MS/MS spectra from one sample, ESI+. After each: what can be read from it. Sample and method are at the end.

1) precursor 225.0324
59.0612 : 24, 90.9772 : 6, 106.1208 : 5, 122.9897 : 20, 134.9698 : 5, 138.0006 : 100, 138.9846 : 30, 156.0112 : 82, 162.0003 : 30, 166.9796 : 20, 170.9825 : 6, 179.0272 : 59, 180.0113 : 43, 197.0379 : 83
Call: Losses from the precursor: CO to 197.0379, CH3NO to 180.0113, CH2O2 to 179.0272. Formula: undetermined. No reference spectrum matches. Retention time: 3.0 min.

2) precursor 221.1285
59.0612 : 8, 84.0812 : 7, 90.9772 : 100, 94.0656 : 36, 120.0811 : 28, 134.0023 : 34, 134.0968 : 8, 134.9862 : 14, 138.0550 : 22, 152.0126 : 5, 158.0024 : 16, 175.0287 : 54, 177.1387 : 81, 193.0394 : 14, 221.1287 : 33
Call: Best ion formula, uncertain: C12H17N2O2+. Some main peaks are unassigned, so the spectrum may be mixed. Retention time: 3.0 min.

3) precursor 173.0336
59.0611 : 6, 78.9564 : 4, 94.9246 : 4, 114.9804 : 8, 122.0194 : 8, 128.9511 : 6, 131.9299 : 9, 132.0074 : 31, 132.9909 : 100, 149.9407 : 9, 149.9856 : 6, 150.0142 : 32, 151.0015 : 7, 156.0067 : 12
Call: Losses from the precursor: NH3 to 156.0067. By mass alone: 59.0611 C2H7N2+. Formula: undetermined. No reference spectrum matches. Retention time: 3.0 min.

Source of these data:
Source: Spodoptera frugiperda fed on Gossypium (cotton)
Mass spectrometer: Q Exactive
Preparation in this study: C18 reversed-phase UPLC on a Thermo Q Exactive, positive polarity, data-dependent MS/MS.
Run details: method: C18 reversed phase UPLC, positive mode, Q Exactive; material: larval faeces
Dataset: Massive Cotton pos gutcontent faeces
MassIVE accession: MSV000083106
